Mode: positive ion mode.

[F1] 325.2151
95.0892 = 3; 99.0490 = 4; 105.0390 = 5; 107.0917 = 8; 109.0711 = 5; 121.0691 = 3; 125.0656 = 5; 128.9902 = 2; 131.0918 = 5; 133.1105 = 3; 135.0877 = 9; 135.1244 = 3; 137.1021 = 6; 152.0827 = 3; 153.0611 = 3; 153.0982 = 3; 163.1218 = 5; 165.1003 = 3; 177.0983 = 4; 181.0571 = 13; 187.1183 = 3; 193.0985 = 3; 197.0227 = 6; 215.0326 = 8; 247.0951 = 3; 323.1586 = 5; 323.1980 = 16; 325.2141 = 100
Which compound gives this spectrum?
Ion formula probably C22H29O2+. A better scan would help confirm this. Retention time: 3.8 min.

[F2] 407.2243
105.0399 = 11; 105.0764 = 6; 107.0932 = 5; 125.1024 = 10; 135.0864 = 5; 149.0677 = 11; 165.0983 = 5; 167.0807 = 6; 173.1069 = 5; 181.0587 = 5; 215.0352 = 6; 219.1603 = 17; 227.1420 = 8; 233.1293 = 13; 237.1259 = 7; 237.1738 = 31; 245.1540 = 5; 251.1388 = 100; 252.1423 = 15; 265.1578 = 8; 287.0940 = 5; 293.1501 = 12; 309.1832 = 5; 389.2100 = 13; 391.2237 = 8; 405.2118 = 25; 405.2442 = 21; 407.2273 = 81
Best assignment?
Ion formula probably C18H32N4NaO5+. This ion alone may not settle the call. Retention time: 4.2 min.
Peak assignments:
- m/z 237.1738 C12H21N4O+ (C6H11NaO4 lost)
- m/z 309.1832 C16H25N2O4+ (C2H7N2NaO lost)
- m/z 407.2273 precursor

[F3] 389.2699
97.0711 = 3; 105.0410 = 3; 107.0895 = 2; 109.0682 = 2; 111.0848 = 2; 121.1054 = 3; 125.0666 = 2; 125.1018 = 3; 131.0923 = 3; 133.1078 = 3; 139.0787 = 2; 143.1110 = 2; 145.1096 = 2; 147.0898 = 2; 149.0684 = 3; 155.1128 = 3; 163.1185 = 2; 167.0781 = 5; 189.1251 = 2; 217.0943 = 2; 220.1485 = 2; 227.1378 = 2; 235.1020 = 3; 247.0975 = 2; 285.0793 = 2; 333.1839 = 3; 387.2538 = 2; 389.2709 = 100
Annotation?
Ion formula C24H37O4+; adduct and structure open. A better scan would help confirm this. Retention time: 4.2 min.

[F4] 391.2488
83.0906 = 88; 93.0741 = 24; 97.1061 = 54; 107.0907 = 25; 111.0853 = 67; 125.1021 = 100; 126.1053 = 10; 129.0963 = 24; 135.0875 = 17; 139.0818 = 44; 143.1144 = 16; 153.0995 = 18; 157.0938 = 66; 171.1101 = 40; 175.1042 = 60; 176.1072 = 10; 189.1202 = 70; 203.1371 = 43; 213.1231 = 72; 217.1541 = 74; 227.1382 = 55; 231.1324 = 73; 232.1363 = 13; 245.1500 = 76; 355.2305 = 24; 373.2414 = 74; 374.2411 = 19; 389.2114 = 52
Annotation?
Ion formula probably C21H36NaO5+. This ion alone may not settle the call. Some main peaks are unassigned, so the spectrum may be mixed. Retention time: 4.4 min.

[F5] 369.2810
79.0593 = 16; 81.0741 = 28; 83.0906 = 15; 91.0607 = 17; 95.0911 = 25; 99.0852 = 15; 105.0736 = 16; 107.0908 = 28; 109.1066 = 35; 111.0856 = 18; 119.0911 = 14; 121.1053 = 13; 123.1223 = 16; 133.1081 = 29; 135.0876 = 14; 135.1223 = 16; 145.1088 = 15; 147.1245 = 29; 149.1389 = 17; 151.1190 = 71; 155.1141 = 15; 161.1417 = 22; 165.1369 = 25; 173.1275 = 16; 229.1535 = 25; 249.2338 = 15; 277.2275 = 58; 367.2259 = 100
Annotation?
Small ions: 161.1417 C6H17N4O+, 149.1389 C5H17N4O+, 147.1245 C5H15N4O+. Retention time: 4.5 min.

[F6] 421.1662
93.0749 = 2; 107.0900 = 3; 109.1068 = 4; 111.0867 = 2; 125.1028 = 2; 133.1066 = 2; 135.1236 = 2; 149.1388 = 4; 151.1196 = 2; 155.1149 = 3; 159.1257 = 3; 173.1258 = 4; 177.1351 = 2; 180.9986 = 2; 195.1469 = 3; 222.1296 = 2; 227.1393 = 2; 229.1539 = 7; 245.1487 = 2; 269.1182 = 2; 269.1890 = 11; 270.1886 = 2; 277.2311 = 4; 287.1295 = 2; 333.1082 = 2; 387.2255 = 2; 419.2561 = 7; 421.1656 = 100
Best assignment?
Ion formula probably C23H26NaO6+. This ion alone may not settle the call. Retention time: 4.5 min.

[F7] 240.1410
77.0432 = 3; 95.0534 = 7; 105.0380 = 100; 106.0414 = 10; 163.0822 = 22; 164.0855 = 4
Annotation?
Tentative formulas, best first: C13H22NOS+ (53% of fragment height). Retention time: 4.7 min.

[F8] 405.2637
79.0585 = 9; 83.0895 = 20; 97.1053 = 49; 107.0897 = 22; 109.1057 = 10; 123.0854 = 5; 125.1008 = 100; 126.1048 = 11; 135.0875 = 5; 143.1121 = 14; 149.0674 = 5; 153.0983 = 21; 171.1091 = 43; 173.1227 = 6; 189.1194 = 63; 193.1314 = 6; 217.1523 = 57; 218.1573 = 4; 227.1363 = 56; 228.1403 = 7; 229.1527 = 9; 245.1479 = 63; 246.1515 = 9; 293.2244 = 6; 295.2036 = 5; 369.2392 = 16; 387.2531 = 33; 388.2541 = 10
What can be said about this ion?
Ion formula probably C24H37O5+. A better scan would help confirm this. Some main peaks are unassigned, so the spectrum may be mixed. Retention time: 4.7 min.

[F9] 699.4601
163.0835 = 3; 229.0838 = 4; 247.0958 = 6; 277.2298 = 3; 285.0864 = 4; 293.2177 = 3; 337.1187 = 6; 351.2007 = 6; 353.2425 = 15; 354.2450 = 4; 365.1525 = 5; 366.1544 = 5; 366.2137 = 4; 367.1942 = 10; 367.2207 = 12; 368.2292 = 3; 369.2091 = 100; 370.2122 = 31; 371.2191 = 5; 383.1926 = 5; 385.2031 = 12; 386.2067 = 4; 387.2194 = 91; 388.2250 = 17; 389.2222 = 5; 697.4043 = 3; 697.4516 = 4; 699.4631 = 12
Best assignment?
Tentative formulas, best first: C38H68O9P+ (100% of fragment height). Retention time: 4.7 min.

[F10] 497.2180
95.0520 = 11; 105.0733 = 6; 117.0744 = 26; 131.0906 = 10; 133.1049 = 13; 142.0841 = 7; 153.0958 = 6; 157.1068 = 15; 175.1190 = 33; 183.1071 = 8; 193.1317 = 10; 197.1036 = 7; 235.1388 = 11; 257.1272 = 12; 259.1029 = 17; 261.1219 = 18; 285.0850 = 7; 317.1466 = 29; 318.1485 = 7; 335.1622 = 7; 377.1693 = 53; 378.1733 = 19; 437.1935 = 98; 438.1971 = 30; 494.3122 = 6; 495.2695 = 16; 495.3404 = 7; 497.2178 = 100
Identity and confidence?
Losses from the precursor: C2H4O2 to 437.1935. Retention time: 4.8 min.

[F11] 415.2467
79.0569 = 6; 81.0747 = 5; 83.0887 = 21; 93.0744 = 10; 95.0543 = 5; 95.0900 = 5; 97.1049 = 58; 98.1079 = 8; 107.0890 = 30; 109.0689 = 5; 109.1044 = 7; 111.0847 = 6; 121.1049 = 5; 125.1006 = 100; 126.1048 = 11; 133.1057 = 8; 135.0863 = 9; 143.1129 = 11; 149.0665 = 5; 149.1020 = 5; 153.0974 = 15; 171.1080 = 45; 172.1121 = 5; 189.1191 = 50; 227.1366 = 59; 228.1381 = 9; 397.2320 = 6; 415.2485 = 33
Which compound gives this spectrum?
Ion formula probably C23H36NaO5+. This ion alone may not settle the call. Some main peaks are unassigned, so the spectrum may be mixed. Retention time: 4.9 min.

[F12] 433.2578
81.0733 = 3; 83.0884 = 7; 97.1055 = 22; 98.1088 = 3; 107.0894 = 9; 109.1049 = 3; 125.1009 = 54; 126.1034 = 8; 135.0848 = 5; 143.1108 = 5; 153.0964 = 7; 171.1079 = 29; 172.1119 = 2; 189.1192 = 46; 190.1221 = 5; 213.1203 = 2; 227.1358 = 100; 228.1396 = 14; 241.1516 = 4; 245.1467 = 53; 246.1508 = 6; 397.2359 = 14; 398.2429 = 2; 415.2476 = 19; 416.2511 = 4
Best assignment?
Losses from the precursor: H2O to 415.2476, 2 H2O to 397.2359. Retention time: 4.9 min.

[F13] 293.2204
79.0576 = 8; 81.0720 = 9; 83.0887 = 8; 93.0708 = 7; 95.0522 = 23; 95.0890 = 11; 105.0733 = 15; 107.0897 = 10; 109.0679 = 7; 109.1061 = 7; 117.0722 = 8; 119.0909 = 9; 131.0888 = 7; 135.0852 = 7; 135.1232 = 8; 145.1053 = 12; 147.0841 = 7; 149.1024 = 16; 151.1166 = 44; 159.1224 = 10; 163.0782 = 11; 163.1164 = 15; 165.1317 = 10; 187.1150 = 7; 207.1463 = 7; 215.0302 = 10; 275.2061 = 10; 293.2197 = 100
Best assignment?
Small ions: 93.0708 C7H9+. Retention time: 5.0 min.

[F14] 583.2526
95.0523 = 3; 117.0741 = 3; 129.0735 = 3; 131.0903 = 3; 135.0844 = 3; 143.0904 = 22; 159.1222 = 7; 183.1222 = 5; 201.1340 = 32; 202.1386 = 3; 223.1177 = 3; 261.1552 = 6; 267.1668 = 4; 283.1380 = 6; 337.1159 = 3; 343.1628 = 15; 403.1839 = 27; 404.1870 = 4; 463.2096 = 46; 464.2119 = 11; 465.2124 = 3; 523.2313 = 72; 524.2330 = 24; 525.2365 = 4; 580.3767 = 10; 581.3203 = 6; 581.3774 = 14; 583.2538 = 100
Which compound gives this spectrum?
Ion formula probably C33H35N4O6+. A better scan would help confirm this. Retention time: 5.1 min.
Peak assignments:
- m/z 183.1222 C8H15N4O+
- m/z 201.1340 C8H17N4O2+
- m/z 261.1552 C10H21N4O4+
- m/z 267.1668 C9H23N4O5+
- m/z 283.1380 C12H19N4O4+
- m/z 523.2313 C31H31N4O4+ (C2H4O2 lost)
- m/z 583.2538 precursor

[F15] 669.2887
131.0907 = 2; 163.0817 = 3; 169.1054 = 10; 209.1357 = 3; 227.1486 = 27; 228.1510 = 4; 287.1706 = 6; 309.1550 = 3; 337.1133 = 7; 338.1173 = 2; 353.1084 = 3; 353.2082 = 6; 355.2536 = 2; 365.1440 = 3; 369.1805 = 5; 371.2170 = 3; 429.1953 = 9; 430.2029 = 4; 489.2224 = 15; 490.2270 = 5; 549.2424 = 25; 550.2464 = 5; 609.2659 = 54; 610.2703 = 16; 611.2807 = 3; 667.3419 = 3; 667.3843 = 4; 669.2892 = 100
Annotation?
Losses from the precursor: C2H4O2 to 609.2659, C6H12O6 to 489.2224. Retention time: 5.3 min.

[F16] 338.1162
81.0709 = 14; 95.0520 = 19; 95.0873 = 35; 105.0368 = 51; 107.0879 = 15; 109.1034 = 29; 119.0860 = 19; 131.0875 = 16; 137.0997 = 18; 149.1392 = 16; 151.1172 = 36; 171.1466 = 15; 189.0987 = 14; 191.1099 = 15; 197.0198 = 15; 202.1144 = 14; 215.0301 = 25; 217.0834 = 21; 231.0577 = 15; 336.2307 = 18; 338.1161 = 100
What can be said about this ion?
Ion formula probably C16H15F2N5Na+. A better scan would help confirm this. Retention time: 5.4 min.
Peak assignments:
- m/z 81.0709 C6H9+
- m/z 95.0873 C7H11+
- m/z 119.0860 C9H11+
- m/z 131.0875 C10H11+
- m/z 338.1161 precursor
Possible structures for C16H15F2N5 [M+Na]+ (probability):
- 0.36 Nc1cnn2ccc(N3CCCC3c3cc(F)ccc3F)nc12
- 0.64 none of these

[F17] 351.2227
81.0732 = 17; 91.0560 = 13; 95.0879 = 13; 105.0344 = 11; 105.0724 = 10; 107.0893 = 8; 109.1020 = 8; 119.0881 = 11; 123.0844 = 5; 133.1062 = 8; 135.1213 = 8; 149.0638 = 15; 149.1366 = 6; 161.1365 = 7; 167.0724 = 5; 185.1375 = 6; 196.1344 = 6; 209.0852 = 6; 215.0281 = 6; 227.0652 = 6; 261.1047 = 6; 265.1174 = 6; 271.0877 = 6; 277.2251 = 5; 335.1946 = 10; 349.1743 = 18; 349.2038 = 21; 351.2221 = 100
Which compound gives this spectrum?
Ion formula C17H32N2NaO4+; adduct and structure open. This ion alone may not settle the call. Retention time: 5.4 min.

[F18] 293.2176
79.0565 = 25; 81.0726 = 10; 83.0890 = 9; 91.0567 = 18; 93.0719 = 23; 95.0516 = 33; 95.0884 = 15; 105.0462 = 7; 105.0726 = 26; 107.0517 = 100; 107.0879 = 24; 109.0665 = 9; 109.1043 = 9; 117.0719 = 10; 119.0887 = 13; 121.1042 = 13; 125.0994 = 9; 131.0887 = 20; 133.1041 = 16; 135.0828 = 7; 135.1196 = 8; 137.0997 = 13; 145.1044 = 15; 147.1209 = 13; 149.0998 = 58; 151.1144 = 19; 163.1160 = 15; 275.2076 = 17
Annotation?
Losses from the precursor: H2O to 275.2076. Small ions: 93.0719 C7H9+. Retention time: 5.5 min.

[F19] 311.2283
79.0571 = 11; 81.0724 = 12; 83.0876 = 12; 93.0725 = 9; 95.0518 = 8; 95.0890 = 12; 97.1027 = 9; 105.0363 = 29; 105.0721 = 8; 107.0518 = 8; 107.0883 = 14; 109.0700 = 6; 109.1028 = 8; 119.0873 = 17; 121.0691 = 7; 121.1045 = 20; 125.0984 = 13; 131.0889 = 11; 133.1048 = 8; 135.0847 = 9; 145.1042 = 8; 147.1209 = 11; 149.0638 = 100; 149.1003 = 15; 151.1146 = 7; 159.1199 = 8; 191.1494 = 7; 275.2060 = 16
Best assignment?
Losses from the precursor: 2 H2O to 275.2060. Small ions: 109.1028 C8H13+, 97.1027 C7H13+, 83.0876 C6H11+. Retention time: 5.5 min.

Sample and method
Organism or sample type: Homo sapiens
Instrument: maXis
Preparation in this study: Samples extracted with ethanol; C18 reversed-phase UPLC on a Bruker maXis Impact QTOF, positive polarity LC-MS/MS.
Run details: clinical group: healthy late preterm infant; material: oral cavity swab; method: C18 RP-UPLC maXis Impact positive mode
